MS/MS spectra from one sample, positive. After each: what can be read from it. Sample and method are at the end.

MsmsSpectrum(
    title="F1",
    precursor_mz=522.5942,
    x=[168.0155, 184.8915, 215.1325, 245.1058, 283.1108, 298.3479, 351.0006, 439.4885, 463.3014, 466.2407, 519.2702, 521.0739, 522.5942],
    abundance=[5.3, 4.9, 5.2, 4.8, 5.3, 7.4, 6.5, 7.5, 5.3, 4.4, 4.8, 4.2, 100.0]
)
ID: Ion formula probably C36H76N+. A better scan would help confirm this. Eluted at 11.1 min.

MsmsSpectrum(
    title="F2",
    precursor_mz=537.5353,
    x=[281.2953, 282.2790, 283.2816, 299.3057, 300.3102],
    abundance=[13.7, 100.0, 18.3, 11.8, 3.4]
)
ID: [M+H]+ of C34H68N2O2; a weak lead is N-[2-(hexadecanoylamino)ethyl]hexadecanamide, CCCCCCCCCCCCCCCC(=O)NCCNC(=O)CCCCCCCCCCCCCCC or something close to it. Estimated probability 0.68. Eluted at 11.2 min.
Fragment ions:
- 281.2953 C18H37N2+
- 282.2790 C18H36NO+
- 299.3057 C18H39N2O+
Candidates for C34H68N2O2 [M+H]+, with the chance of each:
- N-[2-(hexadecanoylamino)ethyl]hexadecanamide, CCCCCCCCCCCCCCCC(=O)NCCNC(=O)CCCCCCCCCCCCCCC 68%
- other 32%

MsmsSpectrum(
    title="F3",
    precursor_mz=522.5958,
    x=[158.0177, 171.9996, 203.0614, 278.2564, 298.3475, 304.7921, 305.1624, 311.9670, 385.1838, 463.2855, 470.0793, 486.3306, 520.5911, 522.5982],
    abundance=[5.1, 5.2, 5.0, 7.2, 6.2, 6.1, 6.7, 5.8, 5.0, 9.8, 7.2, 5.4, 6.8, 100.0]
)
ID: Ion formula probably C36H76N+. A better scan would help confirm this. Eluted at 11.9 min.

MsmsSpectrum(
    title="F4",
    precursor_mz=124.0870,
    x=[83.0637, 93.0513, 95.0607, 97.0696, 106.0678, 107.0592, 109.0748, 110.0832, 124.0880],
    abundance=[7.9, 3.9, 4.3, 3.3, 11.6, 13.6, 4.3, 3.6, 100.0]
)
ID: Ion formula C6H10N3+; adduct and structure open. A better scan would help confirm this. Eluted at 12.1 min.

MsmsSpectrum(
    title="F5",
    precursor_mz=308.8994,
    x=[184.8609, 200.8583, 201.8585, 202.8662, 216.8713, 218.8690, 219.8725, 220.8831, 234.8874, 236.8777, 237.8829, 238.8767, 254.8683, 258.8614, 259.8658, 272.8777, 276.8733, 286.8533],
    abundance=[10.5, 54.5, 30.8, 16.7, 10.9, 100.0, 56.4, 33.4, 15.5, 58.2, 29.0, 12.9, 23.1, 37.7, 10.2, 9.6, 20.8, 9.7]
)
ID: Reads as inorganic or metal-containing ion. Estimated probability 0.80. Eluted at 12.2 min.

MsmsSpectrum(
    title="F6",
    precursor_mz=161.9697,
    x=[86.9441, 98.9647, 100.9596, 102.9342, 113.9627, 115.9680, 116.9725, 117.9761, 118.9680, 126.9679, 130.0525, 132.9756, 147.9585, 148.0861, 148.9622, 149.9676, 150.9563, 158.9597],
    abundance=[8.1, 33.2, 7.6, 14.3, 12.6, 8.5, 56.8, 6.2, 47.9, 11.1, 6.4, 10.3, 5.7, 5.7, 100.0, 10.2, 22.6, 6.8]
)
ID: Reads as inorganic or metal-containing ion. Estimated probability 0.80. Eluted at 12.2 min.

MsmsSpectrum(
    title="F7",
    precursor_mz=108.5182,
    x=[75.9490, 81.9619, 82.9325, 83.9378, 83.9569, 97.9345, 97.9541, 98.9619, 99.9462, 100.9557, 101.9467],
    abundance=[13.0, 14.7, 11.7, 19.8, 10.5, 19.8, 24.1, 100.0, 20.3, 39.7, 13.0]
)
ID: Reads as inorganic or metal-containing ion. Estimated probability 0.80. Eluted at 12.2 min.

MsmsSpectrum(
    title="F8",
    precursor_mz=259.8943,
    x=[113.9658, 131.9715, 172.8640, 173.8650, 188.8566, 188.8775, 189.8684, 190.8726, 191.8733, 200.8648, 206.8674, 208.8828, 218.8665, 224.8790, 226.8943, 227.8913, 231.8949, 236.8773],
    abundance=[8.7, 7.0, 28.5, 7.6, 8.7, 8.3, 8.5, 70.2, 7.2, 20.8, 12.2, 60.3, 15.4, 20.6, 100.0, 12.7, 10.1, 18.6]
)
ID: Reads as inorganic or metal-containing ion. Estimated probability 0.80. Eluted at 12.2 min.

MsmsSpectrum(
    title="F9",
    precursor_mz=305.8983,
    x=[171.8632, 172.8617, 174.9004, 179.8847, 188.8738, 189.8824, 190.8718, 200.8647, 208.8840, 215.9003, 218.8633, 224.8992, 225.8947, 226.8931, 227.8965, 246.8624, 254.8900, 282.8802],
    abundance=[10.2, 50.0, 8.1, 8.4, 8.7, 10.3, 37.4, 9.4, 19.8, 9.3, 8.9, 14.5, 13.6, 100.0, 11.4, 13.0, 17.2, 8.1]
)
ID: Reads as inorganic or metal-containing ion. Estimated probability 0.80. Eluted at 12.3 min.

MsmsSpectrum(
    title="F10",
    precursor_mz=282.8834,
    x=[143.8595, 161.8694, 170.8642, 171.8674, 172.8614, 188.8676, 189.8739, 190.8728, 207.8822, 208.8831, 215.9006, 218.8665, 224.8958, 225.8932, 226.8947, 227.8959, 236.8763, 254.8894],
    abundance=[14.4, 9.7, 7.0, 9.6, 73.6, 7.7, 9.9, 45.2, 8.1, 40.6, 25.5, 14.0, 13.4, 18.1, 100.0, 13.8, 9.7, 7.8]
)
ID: Reads as inorganic or metal-containing ion. Estimated probability 0.80. Eluted at 12.4 min.

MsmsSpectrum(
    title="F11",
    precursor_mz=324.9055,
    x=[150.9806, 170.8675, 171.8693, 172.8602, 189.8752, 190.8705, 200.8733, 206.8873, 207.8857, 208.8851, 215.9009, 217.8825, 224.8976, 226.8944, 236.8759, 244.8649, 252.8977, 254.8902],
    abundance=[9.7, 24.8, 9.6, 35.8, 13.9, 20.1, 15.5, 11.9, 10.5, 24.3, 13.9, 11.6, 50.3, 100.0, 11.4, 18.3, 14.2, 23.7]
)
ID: Reads as inorganic or metal-containing ion. Estimated probability 0.80. Eluted at 12.4 min.

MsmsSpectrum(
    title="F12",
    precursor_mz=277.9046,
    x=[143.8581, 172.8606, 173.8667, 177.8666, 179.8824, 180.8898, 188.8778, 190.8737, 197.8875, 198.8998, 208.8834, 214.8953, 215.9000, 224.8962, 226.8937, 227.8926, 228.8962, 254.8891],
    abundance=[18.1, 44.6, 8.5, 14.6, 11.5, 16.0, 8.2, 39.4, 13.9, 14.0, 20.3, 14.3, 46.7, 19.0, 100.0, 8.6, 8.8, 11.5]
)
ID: Reads as inorganic or metal-containing ion. Estimated probability 0.80. Eluted at 12.4 min.

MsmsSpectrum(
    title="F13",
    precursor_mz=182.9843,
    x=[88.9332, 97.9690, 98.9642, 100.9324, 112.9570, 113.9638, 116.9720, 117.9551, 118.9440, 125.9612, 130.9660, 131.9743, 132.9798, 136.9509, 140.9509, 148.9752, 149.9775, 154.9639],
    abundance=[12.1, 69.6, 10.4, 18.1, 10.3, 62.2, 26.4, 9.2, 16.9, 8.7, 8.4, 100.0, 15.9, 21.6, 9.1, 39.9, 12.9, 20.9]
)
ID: Reads as inorganic or metal-containing ion. Estimated probability 0.80. Eluted at 12.5 min.

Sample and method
Acquired on: impact
Run type: blank
Method: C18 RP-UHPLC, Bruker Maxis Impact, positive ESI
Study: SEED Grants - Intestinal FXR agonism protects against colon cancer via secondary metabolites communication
Keywords: SEED Grants, Mouse, GNPS, Metabolomics
